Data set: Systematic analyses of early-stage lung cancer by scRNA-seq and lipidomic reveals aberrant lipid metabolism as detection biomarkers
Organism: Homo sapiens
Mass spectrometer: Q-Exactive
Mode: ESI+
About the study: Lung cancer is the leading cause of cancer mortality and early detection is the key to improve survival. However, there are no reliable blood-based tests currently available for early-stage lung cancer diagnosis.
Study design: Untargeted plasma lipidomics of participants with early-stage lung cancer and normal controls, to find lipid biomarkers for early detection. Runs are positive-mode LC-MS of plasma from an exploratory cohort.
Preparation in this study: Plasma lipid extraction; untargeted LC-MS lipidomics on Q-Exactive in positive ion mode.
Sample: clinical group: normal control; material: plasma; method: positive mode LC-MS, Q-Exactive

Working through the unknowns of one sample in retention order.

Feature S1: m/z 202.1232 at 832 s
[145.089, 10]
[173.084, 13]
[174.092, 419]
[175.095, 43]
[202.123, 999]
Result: Tentatively 6-ethoxy-2,4-dimethylquinoline, CCOc1ccc2nc(C)cc(C)c2c1 (C13H15NO, [M+H]+). Confidence 0.67.
Peak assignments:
  m/z 174.092 C11H12NO+ loss of C2H4
  m/z 202.123 C13H16NO+ precursor
Possible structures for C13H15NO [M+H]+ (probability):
  6-ethoxy-2,4-dimethylquinoline, CCOc1ccc2nc(C)cc(C)c2c1 (0.67)
  not listed (0.33)

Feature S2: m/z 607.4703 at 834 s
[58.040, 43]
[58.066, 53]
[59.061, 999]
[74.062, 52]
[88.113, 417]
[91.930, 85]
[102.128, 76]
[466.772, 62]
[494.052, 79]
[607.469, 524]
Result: Composition C35H68KO5+; not identified further. This ion alone may not settle the call. Some main peaks are unassigned, so the spectrum may be mixed.

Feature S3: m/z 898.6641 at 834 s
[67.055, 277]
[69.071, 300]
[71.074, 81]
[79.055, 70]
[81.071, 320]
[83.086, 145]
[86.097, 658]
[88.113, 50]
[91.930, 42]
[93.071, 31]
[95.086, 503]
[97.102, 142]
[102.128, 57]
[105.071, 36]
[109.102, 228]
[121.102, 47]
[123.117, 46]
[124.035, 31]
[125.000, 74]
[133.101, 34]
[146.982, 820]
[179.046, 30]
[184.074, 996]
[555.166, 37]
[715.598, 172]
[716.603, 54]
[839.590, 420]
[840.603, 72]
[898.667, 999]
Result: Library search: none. No formula scored well. Fragments with one fitting formula: 109.102 C8H13+, 102.128 C6H16N+, 97.102 C7H13+, 95.086 C7H11+, 88.113 C5H14N+, 86.097 C5H12N+, 83.086 C6H11+, 81.071 C6H9+, 79.055 C6H7+, 69.071 C5H9+, 67.055 C5H7+.

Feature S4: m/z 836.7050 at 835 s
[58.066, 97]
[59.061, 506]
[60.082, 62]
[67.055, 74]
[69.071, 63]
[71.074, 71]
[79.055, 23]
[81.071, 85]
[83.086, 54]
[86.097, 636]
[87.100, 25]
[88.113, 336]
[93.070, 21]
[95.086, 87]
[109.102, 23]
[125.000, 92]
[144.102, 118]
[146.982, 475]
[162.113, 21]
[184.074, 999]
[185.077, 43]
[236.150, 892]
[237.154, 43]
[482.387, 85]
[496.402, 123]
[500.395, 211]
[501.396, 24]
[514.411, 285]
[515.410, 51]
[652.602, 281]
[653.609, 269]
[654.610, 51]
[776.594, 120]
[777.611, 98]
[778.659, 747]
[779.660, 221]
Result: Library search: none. No formula scored well. Fragments with one fitting formula: 95.086 C7H11+, 88.113 C5H14N+, 86.097 C5H12N+, 83.086 C6H11+, 81.071 C6H9+, 69.071 C5H9+, 67.055 C5H7+, 60.082 C3H10N+, 59.061 C2H7N2+, 58.066 C3H8N+.

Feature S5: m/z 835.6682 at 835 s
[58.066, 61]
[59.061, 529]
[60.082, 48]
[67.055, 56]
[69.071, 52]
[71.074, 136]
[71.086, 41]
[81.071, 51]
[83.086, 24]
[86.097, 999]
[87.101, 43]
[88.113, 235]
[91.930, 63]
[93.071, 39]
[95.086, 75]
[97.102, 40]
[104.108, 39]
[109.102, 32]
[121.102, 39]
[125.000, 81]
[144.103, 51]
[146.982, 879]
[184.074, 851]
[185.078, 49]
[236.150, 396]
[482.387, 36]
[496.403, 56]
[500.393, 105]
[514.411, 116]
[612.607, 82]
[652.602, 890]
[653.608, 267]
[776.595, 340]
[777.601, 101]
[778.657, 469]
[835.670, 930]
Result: Probably SM 42:2;O2, C47H93N2O6P, as [M+Na]+. Confidence 0.88.
Peak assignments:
  m/z 58.066 C3H8N+
  m/z 59.061 C2H7N2+
  m/z 60.082 C3H10N+
  m/z 67.055 C5H7+
  m/z 69.071 C5H9+
  m/z 71.086 C5H11+
  m/z 81.071 C6H9+
  m/z 86.097 C5H12N+
  m/z 88.113 C5H14N+
  m/z 95.086 C7H11+
  m/z 144.103 C7H14NO2+
  m/z 776.595 C44H84NNaO6P+ loss of C3H9N
  m/z 778.657 C47H89NO5P+ loss of H4NNaO
  m/z 835.670 C47H93N2NaO6P+ precursor

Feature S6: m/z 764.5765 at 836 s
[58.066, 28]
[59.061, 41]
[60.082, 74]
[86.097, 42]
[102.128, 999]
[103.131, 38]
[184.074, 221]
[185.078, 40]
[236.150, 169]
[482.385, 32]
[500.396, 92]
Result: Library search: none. No formula scored well. Fragments with one fitting formula: 102.128 C6H16N+, 60.082 C3H10N+.

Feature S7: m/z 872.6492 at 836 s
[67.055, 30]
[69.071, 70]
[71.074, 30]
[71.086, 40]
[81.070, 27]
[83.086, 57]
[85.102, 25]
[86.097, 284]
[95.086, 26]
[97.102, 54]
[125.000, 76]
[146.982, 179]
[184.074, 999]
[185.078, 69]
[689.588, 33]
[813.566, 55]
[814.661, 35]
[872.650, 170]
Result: Best ion formula, uncertain: C50H92NNaO7P+. This ion alone may not settle the call. Confidence 0.85.
Peak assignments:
  m/z 69.071 C5H9+
  m/z 71.086 C5H11+
  m/z 83.086 C6H11+
  m/z 86.097 C5H12N+
  m/z 97.102 C7H13+
  m/z 146.982 C2H5NaO4P+
  m/z 872.650 C50H92NNaO7P+ precursor

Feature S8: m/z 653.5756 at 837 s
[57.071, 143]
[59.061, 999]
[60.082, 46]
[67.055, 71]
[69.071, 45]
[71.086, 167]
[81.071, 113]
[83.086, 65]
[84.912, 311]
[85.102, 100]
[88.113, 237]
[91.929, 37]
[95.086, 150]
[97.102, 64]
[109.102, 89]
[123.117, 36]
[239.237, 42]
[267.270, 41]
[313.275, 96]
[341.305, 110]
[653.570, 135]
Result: Best ion formula, uncertain: C40H77O6+. Some main peaks are unassigned, so the spectrum may be mixed.

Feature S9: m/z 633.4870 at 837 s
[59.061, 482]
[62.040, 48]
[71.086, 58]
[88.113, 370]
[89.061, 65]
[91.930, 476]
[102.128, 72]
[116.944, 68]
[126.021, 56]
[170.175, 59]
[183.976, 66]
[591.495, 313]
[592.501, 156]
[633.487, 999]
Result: Composition C37H70KO5+; not identified further. This ion alone may not settle the call.

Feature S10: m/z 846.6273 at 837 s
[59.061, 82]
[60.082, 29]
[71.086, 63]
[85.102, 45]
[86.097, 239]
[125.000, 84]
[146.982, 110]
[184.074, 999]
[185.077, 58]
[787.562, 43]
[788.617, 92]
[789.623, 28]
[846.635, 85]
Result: Probably PS 40:1, C46H88NO10P, as [M+H]+. This scan alone may not settle the call. Confidence 0.72.
Peak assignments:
  m/z 71.086 C5H11+
  m/z 85.102 C6H13+
  m/z 86.097 C5H12N+
  m/z 125.000 C2H6O4P+
  m/z 184.074 C5H15NO4P+
  m/z 788.617 C44H87NO8P+ loss of C2H2O2
  m/z 846.635 C46H89NO10P+ precursor

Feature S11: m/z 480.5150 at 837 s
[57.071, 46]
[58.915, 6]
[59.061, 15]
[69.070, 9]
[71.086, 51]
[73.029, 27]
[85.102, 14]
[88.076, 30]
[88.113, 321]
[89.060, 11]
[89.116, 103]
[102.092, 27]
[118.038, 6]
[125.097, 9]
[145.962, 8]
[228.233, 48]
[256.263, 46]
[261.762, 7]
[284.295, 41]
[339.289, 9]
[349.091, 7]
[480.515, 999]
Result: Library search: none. No formula scored well. Fragments with one fitting formula: 88.113 C5H14N+, 88.076 C4H10NO+, 73.029 C3H5O2+, 71.086 C5H11+, 57.071 C4H9+.

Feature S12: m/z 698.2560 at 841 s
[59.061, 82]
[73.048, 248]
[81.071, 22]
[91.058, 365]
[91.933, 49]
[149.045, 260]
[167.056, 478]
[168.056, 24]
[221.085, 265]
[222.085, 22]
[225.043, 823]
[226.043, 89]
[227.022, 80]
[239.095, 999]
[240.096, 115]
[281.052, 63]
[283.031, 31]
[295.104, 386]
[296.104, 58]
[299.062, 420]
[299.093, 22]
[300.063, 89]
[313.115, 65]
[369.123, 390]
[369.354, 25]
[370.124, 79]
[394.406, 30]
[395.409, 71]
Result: Reads as siloxane background ion. Confidence 0.95.

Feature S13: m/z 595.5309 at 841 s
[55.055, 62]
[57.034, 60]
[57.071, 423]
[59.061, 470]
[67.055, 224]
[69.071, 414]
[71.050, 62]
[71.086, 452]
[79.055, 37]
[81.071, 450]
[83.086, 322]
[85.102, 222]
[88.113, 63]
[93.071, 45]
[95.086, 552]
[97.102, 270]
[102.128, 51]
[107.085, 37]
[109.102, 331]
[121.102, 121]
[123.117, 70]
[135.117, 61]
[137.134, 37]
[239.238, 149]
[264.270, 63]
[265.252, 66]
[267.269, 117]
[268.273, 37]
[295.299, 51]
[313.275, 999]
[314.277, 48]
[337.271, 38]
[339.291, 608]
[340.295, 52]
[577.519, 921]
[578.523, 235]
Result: Ion C37H71O5+, likely [M+H]+ of C37H70O5; structure open. Class: Glycerolipids. Confidence 1.00.
Peak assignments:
  m/z 55.055 C4H7+
  m/z 57.034 C3H5O+
  m/z 57.071 C4H9+
  m/z 67.055 C5H7+
  m/z 69.071 C5H9+
  m/z 71.050 C4H7O+
  m/z 71.086 C5H11+
  m/z 81.071 C6H9+
  m/z 83.086 C6H11+
  m/z 85.102 C6H13+
  m/z 93.071 C7H9+
  m/z 95.086 C7H11+
  m/z 97.102 C7H13+
  m/z 109.102 C8H13+
  m/z 121.102 C9H13+
  m/z 123.117 C9H15+
  m/z 135.117 C10H15+
  m/z 239.238 C16H31O+
  m/z 265.252 C18H33O+
  m/z 267.269 C18H35O+
  m/z 295.299 C20H39O+
  m/z 313.275 C19H37O3+
  m/z 339.291 C21H39O3+
  m/z 577.519 C37H69O4+ loss of H2O

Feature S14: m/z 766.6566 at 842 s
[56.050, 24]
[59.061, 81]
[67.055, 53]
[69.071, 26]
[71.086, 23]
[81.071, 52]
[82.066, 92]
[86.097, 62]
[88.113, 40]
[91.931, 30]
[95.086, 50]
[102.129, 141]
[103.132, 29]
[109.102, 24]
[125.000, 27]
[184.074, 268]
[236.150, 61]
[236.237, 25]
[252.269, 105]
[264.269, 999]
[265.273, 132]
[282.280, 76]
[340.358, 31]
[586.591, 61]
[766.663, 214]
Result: Probably HexCer 40:1;O2, C46H89NO8, as [M+H-H2O]+. Confidence 0.81.
Peak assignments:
  m/z 67.055 C5H7+
  m/z 81.071 C6H9+
  m/z 82.066 C5H8N+
  m/z 86.097 C5H12N+
  m/z 88.113 C5H14N+
  m/z 95.086 C7H11+
  m/z 102.129 C6H16N+
  m/z 236.150 C10H22NO5+
  m/z 252.269 C17H34N+
  m/z 264.269 C18H34N+
  m/z 282.280 C18H36NO+
  m/z 766.663 C46H88NO7+ precursor

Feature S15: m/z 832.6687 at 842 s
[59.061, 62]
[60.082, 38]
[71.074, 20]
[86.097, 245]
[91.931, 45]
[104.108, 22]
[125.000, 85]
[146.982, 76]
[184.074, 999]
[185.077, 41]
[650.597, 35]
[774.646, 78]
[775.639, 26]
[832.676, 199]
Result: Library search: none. No formula scored well. Fragments with one fitting formula: 86.097 C5H12N+, 59.061 C2H7N2+.

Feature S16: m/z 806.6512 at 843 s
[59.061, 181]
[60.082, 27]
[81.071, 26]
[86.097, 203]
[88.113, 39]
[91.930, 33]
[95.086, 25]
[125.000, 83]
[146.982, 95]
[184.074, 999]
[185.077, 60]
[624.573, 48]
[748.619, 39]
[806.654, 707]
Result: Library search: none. No formula scored well. Fragments with one fitting formula: 86.097 C5H12N+, 59.061 C2H7N2+.
